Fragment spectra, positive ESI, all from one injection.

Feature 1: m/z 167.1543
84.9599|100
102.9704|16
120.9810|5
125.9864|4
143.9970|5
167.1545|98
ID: The ion is C10H19N2+. This scan alone may not settle the call. Much of the strong signal is not assigned to this ion. Retention 31 s.

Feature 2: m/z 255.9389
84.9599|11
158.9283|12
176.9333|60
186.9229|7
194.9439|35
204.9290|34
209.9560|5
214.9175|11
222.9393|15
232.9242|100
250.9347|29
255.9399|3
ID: Reads as inorganic or metal-containing ion. Estimated probability 0.80. Retention 34 s.

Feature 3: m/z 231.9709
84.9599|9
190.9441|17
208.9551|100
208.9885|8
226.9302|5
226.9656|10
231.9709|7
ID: Reads as inorganic or metal-containing ion. Estimated probability 0.80. Retention 34 s.

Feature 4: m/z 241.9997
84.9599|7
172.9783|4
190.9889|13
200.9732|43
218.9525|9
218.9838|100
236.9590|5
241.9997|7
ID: Reads as inorganic or metal-containing ion. Estimated probability 0.80. Retention 34 s.

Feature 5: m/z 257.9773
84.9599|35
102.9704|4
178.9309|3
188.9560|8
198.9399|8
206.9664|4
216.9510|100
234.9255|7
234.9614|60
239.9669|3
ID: Reads as inorganic or metal-containing ion. Estimated probability 0.80. Retention 35 s.

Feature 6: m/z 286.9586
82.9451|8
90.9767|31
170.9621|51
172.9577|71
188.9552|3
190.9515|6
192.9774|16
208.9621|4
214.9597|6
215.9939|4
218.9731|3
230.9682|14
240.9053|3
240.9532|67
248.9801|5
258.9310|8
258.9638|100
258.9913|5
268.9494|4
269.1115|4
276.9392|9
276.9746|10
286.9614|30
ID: Reads as inorganic or metal-containing ion. Estimated probability 0.80. Retention 35 s.

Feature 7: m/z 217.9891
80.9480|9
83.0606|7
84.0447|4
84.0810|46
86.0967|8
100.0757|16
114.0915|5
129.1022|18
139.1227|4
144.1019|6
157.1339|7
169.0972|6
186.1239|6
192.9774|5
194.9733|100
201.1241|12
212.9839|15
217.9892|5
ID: Reads as inorganic or metal-containing ion. This scan alone may not settle the call. Estimated probability 0.78. Retention 36 s.

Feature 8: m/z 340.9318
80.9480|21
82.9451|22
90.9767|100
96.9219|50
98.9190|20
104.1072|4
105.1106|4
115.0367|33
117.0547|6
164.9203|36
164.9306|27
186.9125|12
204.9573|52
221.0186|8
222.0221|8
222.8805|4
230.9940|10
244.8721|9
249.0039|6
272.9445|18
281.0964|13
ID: Reads as inorganic or metal-containing ion. Estimated probability 0.80. Retention 37 s.

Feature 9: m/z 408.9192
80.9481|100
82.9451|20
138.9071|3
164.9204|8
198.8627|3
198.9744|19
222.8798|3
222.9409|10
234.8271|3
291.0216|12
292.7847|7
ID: Reads as inorganic or metal-containing ion. Estimated probability 0.80. Retention 38 s.

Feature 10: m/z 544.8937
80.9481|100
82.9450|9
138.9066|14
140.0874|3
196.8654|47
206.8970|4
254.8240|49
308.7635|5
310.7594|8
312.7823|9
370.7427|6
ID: Reads as inorganic or metal-containing ion. Estimated probability 0.80. Retention 38 s.

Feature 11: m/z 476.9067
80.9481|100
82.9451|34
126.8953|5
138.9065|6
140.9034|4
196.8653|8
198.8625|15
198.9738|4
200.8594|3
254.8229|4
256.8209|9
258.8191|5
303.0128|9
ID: Reads as inorganic or metal-containing ion. Estimated probability 0.80. Retention 38 s.

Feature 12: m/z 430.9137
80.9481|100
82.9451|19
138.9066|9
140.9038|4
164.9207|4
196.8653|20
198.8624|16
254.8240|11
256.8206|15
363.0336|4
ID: Reads as inorganic or metal-containing ion. Estimated probability 0.80. Retention 39 s.

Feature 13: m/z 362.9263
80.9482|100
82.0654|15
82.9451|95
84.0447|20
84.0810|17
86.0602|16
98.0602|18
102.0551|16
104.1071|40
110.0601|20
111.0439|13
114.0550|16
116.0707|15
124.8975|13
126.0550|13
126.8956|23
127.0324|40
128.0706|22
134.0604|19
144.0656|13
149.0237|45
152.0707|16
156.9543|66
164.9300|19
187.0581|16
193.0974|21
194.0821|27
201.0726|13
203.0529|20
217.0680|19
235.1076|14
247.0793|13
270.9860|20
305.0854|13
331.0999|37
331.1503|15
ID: Reads as inorganic or metal-containing ion. This scan alone may not settle the call. Estimated probability 0.78. Retention 39 s.

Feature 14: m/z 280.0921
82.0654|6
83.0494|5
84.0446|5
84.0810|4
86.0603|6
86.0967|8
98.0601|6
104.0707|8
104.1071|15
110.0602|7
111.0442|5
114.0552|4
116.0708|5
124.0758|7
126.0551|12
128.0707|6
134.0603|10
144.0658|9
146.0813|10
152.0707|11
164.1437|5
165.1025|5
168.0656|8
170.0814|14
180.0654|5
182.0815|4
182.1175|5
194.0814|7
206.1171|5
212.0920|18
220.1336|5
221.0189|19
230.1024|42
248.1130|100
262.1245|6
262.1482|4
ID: The ion is C8H20NNaO6P+. Retention 39 s.

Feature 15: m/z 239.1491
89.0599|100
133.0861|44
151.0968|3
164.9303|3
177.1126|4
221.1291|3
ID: [M+H]+ of C10H22O6, probably pentaethylene glycol, OCCOCCOCCOCCOCCO. Class: Organooxygen compounds. Estimated probability 0.84. Retention 42 s.
Annotated peaks: 89.0599: C4H9O2+ (*CCOCCO); 133.0861: C6H13O3+ (*CCOCCOCCO)
Candidates for C10H22O6 [M+H]+, with the chance of each: 0.84 pentaethylene glycol, OCCOCCOCCOCCOCCO; 0.16 other

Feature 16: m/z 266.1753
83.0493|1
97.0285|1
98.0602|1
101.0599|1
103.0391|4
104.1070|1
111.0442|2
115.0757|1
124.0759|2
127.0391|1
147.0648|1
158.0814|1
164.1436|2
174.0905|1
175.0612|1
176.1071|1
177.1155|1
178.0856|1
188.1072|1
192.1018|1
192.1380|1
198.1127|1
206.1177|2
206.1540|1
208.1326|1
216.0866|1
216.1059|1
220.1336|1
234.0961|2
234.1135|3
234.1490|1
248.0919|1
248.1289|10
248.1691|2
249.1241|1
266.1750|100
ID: Tentative composition C15H24NO3+. Estimated probability 0.64. Retention 43 s.
Annotated peaks: 83.0493: C5H7O+; 97.0285: C5H5O2+; 98.0602: C5H8NO+; 101.0599: C5H9O2+; 103.0391: C4H7O3+; 104.1070: C5H14NO+; 111.0442: C6H7O2+; 115.0757: C6H11O2+; 124.0759: C7H10NO+; 127.0391: C6H7O3+; 158.0814: C7H12NO3+; 164.1436: C11H18N+; 176.1071: C11H14NO+ (loss of C4H10O2); 178.0856: C10H12NO2+ (loss of C5H12O); 188.1072: C12H14NO+ (loss of C3H10O2); 192.1018: C11H14NO2+ (loss of C4H10O); 192.1380: C12H18NO+ (loss of C3H6O2); 198.1127: C10H16NO3+ (loss of C5H8); 206.1177: C12H16NO2+ (loss of C3H8O); 206.1540: C13H20NO+ (loss of C2H4O2); 208.1326: C12H18NO2+ (loss of C3H6O); 220.1336: C13H18NO2+ (loss of C2H6O); 234.1490: C14H20NO2+ (loss of CH4O); 266.1750: C15H24NO3+ precursor

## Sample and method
Source given for the study: Ocean Environmental Samples
Mass spectrometer: Q Exactive
Study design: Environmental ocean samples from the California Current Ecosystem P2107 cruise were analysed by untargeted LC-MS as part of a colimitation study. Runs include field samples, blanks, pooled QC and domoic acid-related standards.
Method: Q Exactive
Data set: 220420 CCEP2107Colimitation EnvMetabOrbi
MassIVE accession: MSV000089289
